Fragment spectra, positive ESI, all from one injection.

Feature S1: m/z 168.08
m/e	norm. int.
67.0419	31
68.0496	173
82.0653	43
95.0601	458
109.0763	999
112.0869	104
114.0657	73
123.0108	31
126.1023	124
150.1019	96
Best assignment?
Fragments with one fitting formula: 68.0496 C4H6N+. Formula: undetermined. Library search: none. RT 344 s.

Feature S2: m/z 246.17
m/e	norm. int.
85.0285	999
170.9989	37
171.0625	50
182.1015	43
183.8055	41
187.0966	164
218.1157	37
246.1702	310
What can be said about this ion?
Fragments with one fitting formula: 85.0285 C4H5O2+. Formula: undetermined. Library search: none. RT 347 s.

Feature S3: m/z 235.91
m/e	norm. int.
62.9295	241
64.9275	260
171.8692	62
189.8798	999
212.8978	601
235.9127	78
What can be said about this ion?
Likely inorganic or metal-containing ion. RT 345 s.

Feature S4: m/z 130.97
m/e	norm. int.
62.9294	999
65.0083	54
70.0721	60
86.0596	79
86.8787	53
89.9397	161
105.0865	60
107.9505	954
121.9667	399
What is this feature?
Likely inorganic or metal-containing ion. RT 341 s.

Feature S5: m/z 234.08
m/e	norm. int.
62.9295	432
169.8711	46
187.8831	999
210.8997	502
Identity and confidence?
Likely inorganic or metal-containing ion. RT 349 s.

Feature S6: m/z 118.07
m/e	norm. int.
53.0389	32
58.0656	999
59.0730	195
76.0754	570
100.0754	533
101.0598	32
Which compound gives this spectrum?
Fragments with one fitting formula: 58.0656 C3H8N+. Formula: undetermined. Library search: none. RT 347 s.

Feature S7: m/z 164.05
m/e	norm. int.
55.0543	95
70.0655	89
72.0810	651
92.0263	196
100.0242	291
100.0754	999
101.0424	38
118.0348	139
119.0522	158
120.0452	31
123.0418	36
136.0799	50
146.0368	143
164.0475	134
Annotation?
Fragments with one fitting formula: 72.0810 C4H10N+, 70.0655 C4H8N+. Formula: undetermined. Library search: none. RT 346 s.

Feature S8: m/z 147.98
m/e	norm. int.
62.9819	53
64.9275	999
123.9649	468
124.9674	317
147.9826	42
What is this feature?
Likely inorganic or metal-containing ion. RT 341 s.

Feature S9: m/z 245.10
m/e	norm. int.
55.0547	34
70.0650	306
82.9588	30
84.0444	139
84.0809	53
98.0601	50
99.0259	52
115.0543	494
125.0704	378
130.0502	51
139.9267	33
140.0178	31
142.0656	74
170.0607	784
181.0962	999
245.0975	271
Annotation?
Fragments with one fitting formula: 115.0543 C9H7+, 98.0601 C5H8NO+, 84.0809 C5H10N+, 84.0444 C4H6NO+, 70.0650 C4H8N+. Formula: undetermined. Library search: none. RT 345 s.

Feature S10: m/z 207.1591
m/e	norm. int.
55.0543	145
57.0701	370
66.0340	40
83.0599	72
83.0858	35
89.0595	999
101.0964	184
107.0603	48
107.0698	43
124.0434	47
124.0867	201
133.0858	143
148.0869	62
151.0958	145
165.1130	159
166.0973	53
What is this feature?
Fragments with one fitting formula: 148.0869 C8H10N3+, 133.0858 C6H13O3+, 124.0867 C6H10N3+, 101.0964 C6H13O+, 89.0595 C4H9O2+, 57.0701 C4H9+. Formula: undetermined. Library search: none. RT 351 s.

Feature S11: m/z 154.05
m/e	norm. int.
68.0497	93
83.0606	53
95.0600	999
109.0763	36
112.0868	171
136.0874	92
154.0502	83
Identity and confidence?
Fragments with one fitting formula: 68.0497 C4H6N+. Formula: undetermined. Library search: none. RT 343 s.

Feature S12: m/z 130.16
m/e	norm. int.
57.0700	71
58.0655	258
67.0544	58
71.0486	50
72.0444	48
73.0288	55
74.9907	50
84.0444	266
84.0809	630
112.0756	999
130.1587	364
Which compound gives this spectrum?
Fragments with one fitting formula: 58.0655 C3H8N+, 57.0700 C4H9+. Formula: undetermined. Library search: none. RT 341 s.

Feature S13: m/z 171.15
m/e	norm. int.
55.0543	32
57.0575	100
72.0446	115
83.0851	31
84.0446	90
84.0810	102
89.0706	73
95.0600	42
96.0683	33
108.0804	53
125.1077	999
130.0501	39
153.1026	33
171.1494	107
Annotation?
Fragments with one fitting formula: 125.1077 C7H13N2+, 89.0706 C3H9N2O+, 84.0810 C5H10N+, 84.0446 C4H6NO+, 72.0446 C3H6NO+. Formula: undetermined. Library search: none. RT 342 s.

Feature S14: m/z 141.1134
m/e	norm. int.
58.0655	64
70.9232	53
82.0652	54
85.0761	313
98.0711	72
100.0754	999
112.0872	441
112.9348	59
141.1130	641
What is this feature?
Fragments with one fitting formula: 112.0872 C5H10N3+, 100.0754 C5H10NO+, 98.0711 C4H8N3+, 85.0761 C4H9N2+, 82.0652 C5H8N+, 58.0655 C3H8N+. Formula: undetermined. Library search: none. RT 343 s.

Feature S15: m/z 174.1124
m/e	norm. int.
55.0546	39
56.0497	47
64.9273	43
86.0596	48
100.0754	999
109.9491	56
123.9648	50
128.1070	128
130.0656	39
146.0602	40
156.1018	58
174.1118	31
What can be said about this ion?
Fragments with one fitting formula: 156.1018 C8H14NO2+, 128.1070 C7H14NO+, 100.0754 C5H10NO+. Formula: undetermined. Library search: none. RT 340 s.

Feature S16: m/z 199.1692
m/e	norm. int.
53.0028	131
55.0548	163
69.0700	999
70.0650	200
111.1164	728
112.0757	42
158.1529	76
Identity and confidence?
Fragments with one fitting formula: 69.0700 C5H9+, 55.0548 C4H7+. Formula: undetermined. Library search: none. RT 342 s.

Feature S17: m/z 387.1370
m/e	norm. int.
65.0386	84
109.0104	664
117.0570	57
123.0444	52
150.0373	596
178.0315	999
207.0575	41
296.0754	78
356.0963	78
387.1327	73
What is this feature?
Fragments with one fitting formula: 123.0444 C7H7O2+, 65.0386 C5H5+. Formula: undetermined. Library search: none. RT 347 s.

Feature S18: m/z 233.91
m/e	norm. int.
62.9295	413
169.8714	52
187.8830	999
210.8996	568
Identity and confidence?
Likely inorganic or metal-containing ion. RT 345 s.

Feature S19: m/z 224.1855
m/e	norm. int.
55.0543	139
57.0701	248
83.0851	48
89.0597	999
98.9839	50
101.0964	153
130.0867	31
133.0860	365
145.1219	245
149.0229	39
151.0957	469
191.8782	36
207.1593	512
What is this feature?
Formula: undetermined. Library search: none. RT 349 s.

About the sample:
Organism: Homo sapiens
Acquired on: Q Exactive
Study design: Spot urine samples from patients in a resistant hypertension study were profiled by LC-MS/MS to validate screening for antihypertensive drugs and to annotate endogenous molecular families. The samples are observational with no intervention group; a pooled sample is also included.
Sample: method: pHILIC, Q Exactive, positive mode MS/MS; material: urine; smoking: NonSmoker; extract: chloroform/methanol/water (1:3:1); clinical group: resistant hypertension patients
Dataset: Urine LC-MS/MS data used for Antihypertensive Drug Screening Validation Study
